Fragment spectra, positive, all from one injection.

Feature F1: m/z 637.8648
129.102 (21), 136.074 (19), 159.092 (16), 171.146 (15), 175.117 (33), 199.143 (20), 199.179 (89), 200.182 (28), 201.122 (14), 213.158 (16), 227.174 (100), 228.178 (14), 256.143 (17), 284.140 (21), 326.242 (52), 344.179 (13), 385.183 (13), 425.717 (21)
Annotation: No formula scored well. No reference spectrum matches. RT = 4.9 min

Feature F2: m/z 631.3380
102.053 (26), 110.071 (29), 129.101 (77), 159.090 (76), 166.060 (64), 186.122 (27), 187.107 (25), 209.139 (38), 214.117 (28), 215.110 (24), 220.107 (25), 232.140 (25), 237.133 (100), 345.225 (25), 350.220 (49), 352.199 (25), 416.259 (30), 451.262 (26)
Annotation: No formula scored well. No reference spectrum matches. RT = 5.0 min

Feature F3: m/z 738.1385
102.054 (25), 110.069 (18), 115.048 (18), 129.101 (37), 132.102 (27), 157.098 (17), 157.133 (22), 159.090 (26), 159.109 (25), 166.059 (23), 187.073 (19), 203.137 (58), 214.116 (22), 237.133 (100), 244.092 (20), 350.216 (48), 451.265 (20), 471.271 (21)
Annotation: Low-mass fragments fit 159.090 C10H11N2+, 157.133 C8H17N2O+, 132.102 C6H14NO2+, 102.054 C4H8NO2+. Commonly read as 159.090 (tryptophan immonium), though other structures fit. No formula scored well. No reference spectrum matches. RT = 5.1 min

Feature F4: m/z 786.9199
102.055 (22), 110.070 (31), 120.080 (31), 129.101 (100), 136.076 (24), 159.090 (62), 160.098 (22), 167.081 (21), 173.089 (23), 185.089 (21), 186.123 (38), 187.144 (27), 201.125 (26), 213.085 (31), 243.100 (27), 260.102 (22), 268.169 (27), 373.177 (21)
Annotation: Low-mass fragments fit 167.081 C8H11N2O2+, 159.090 C10H11N2+, 120.080 C8H10N+, 110.070 C5H8N3+, 102.055 C4H8NO2+. Commonly read as 159.090 (tryptophan immonium), 120.080 (phenylalanine immonium), 110.070 (histidine immonium), though other structures fit. No formula scored well. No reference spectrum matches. RT = 5.4 min

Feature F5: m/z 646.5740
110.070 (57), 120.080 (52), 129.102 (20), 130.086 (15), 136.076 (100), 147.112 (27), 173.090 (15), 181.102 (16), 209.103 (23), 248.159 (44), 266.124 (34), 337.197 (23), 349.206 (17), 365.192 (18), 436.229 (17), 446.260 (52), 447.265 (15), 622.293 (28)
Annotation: Low-mass fragments fit 147.112 C6H15N2O2+, 136.076 C8H10NO+, 130.086 C6H12NO2+, 120.080 C8H10N+, 110.070 C5H8N3+. Commonly read as 136.076 (tyrosine immonium), 120.080 (phenylalanine immonium), 110.070 (histidine immonium), though other structures fit. No formula scored well. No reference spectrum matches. RT = 5.5 min

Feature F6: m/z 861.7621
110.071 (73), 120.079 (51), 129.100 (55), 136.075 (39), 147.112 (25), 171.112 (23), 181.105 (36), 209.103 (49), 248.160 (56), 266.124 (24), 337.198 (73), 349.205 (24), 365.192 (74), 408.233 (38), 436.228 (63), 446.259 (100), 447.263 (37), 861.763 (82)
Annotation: Low-mass fragments fit 147.112 C6H15N2O2+, 136.075 C8H10NO+, 110.071 C5H8N3+. Commonly read as 136.075 (tyrosine immonium), 110.071 (histidine immonium), though other structures fit. No formula scored well. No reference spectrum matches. RT = 5.5 min

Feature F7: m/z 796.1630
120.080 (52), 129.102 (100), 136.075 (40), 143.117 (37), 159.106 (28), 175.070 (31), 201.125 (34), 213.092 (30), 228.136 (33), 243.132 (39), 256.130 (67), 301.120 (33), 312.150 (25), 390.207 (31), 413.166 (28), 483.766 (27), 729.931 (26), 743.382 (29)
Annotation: Low-mass fragments fit 143.117 C7H15N2O+, 120.080 C8H10N+. Commonly read as 120.080 (phenylalanine immonium), though other structures fit. No formula scored well. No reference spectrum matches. RT = 5.8 min

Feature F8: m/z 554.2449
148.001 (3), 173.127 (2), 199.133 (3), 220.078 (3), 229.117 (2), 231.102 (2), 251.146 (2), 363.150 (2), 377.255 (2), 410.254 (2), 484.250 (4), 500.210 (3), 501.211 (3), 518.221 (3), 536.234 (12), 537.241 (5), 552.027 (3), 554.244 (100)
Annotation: Mass differences fit H2O to 536.234, 2 H2O to 518.221. Candidate ion formulas, none certain: C27H37N3NaO8+ 0.48. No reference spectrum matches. RT = 6.0 min

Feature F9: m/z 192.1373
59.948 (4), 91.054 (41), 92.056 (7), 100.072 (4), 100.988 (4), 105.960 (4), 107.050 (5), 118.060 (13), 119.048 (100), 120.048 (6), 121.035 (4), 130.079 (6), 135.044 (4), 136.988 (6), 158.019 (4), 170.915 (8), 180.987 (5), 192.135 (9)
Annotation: Composition C12H18NO+; not identified further. This scan alone may not settle the call. RT = 6.0 min.
Assigned peaks: 119.048 C8H7O+ loss of C4H11N; 91.054 C7H7+

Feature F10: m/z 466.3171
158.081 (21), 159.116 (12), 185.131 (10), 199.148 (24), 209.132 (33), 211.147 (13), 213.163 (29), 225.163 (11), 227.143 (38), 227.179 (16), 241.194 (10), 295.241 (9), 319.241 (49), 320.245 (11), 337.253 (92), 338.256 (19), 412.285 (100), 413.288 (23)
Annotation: Composition C26H44NO6+; not identified further. RT = 6.2 min.
Assigned peaks: 319.241 C24H31+; 241.194 C18H25+; 227.179 C17H23+; 227.143 C16H19O+; 225.163 C17H21+; 213.163 C16H21+; 211.147 C16H19+; 209.132 C16H17+; 199.148 C15H19+; 185.131 C14H17+; 159.116 C12H15+; 158.081 C7H12NO3+

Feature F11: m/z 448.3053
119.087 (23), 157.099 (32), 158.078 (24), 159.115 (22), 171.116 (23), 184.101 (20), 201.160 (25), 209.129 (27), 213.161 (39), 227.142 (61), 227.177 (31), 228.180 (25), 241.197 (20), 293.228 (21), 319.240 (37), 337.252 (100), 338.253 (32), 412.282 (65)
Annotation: Tentatively glycocholic acid, CC(CCC(=O)NCC(=O)O)C1CCC2C3C(O)CC4CC(O)CCC4(C)C3CC(O)C12C or a related isomer (C26H43NO6, [M+H-H2O]+). Some main peaks are unassigned, so the spectrum may be mixed. RT = 6.3 min

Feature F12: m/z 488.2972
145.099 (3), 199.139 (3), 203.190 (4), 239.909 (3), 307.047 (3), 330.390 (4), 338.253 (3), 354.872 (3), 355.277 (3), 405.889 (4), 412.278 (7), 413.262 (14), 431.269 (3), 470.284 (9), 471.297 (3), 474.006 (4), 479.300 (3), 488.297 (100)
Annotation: Likely formula C26H43NO6 ([M+Na]+, ion C26H43NNaO6+). RT = 6.3 min

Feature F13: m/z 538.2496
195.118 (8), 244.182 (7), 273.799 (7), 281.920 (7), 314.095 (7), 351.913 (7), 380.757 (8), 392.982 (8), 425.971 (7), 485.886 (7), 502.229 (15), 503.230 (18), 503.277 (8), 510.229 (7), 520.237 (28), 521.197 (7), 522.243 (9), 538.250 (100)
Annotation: Mass differences fit H2O to 520.237, 2 H2O to 502.229. Candidate ion formulas, none certain: C30H34F2N3O4+ 0.87; C27H35F3N3O5+ 0.08. The first would be C30H33F2N3O4 as [M+H]+. Under C30H34F2N3O4+: main product ions: 520.237 C30H32F2N3O3+, 503.230 C30H32FN2O4+, 502.229 C30H30F2N3O2+, 314.095 C21H13FNO+. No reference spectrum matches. RT = 6.7 min

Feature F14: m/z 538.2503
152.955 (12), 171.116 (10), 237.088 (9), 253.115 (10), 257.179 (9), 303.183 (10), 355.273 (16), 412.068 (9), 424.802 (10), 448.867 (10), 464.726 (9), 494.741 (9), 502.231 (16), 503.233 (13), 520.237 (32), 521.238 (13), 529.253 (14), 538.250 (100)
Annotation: Mass differences fit H2O to 520.237. Low-mass fragments fit 171.116 C13H15+. Candidate ion formulas, none certain: C27H37N3NaO7+ 0.09; C27H35F3N3O5+ 0.08. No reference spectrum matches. RT = 6.7 min

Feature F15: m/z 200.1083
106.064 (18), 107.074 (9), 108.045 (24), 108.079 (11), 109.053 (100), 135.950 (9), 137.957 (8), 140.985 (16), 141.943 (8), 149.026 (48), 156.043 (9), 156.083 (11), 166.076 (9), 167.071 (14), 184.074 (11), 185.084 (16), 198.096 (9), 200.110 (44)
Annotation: No formula scored well. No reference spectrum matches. RT = 6.7 min

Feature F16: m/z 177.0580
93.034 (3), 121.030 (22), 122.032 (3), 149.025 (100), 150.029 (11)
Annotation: Mass differences fit C2H4 to 149.025. Candidate ion formulas, none certain: C7H13O3S+ 0.15. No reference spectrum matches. RT = 6.7 min

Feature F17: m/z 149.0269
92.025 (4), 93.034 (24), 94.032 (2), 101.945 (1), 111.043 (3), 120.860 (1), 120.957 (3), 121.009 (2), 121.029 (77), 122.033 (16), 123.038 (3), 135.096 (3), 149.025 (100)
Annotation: Best ion formula, uncertain: C5H9O3S+. This scan alone may not settle the call. RT = 6.8 min

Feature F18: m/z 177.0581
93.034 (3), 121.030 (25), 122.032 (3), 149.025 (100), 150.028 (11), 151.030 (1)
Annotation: Mass differences fit C2H4 to 149.025. Candidate ion formulas, none certain: C7H13O3S+ 0.09. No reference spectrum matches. RT = 6.8 min

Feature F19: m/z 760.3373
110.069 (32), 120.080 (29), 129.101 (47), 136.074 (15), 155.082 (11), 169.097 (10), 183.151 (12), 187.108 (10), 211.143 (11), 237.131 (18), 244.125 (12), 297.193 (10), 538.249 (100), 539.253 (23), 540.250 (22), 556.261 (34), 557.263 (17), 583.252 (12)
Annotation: Low-mass fragments fit 120.080 C8H10N+. Commonly read as 120.080 (phenylalanine immonium), though other structures fit. No formula scored well. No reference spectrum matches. RT = 6.8 min

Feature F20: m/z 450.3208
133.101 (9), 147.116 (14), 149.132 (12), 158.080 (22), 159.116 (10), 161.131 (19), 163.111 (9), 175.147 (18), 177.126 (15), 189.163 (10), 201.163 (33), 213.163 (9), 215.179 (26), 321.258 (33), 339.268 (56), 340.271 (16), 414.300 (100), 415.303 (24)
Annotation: Composition C26H44NO5+; not identified further. RT = 7.0 min

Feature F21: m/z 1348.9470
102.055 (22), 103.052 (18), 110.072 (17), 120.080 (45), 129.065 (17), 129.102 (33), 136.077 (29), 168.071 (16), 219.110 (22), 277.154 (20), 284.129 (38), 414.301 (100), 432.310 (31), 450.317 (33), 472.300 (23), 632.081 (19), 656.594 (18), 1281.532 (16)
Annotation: Best ion formula, uncertain: C68H126N13O14+. RT = 7.1 min.
Structure candidates for C68H122N12O14 [M+NH4]+, most likely first: 20% CC=CCC(C)C(O)C1C(=O)NC(CC)C(=O)N(C)C(OCCN2CCOCC2)C(=O)N(C)C(CC(C)C)C(=O)NC(C(C)C)C(=O)N(C)C(CC(C)C)C(=O)NC(C)C(=O)NC(C)C(=O)N(C)C(CC(C)C)C(=O)N(C)C(CC(C)C)C(=O)N(C)C(C(C)C)C(=O)N1C; 7% CC=CCC(C)C(O)C1C(=O)NC(CC)C(=O)N(C)CC(=O)N(C)C(C(C)OCCCCN2CCOCC2)C(=O)NC(C(C)C)C(=O)N(C)C(CC(C)C)C(=O)NC(C)C(=O)NC(C)C(=O)N(C)C(CC(C)C)C(=O)N(C)C(CC(C)C)C(=O)N(C)C(C(C)C)C(=O)N1C; 7% CC=CCC(C)C(O)C1C(=O)NC(CC)C(=O)N(C)C(C)C(=O)N(C)C(C(C)COCCN2CCOCC2)C(=O)NC(C(C)C)C(=O)N(C)C(CC(C)C)C(=O)NC(C)C(=O)NC(C)C(=O)N(C)C(CC(C)C)C(=O)N(C)C(CC(C)C)C(=O)N(C)C(C(C)C)C(=O)N1C; 3% CC=CCC(C)C(O)C1C(=O)NC(CC)C(=O)N(C)C(C)C(=O)N(C)C(C(C)CN2CCOC(COC)C2)C(=O)NC(C(C)C)C(=O)N(C)C(CC(C)C)C(=O)NC(C)C(=O)NC(C)C(=O)N(C)C(CC(C)C)C(=O)N(C)C(CC(C)C)C(=O)N(C)C(C(C)C)C(=O)N1C; 63% other
Assigned peaks: 414.301 C15H40N7O6+; 277.154 C15H21N2O3+; 219.110 C10H13N5O+•; 129.065 C5H9N2O2+; 120.080 C8H10N+; 110.072 C5H8N3+

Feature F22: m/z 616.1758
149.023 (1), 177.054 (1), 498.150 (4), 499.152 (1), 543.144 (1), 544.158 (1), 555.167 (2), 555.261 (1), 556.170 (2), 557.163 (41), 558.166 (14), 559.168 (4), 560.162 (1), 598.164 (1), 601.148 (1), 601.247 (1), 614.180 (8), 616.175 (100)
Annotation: Candidate ion formulas, none certain: C28H30N3O13+ 0.36. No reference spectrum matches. RT = 7.3 min

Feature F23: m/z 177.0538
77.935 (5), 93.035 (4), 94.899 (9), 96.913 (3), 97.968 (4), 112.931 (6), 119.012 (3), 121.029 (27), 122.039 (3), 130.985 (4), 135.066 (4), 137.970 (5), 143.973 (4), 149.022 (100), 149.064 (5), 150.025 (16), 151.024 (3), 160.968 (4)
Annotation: Composition C10H9O3+; not identified further. This scan alone may not settle the call. RT = 7.3 min.
Structure candidates for C10H10O4 [M+H-H2O]+, most likely first: 32% Monoethyl phthalate, CCOC(=O)c1ccccc1C(=O)O; 68% other
Assigned peaks: 149.022 C8H5O3+ loss of C2H4

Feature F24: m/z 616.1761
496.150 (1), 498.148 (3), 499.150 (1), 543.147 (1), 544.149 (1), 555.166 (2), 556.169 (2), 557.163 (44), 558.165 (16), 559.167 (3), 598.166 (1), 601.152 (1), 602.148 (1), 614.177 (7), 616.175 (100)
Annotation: Candidate ion formulas, none certain: C25H31FN3O14+ 0.14. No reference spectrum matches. RT = 7.3 min

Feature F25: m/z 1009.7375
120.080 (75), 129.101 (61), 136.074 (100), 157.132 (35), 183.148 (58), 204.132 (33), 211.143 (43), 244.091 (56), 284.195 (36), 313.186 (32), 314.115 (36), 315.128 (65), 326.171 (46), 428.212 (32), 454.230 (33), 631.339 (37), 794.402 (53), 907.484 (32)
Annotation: Low-mass fragments fit 120.080 C8H10N+. Commonly read as 120.080 (phenylalanine immonium), though other structures fit. No formula scored well. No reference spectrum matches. RT = 7.4 min

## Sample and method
Organism or sample type: Homo sapiens
MS platform: maXis
Method: aqueous extract, maXis
Material: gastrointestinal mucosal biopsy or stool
Project: Human dataset
Repository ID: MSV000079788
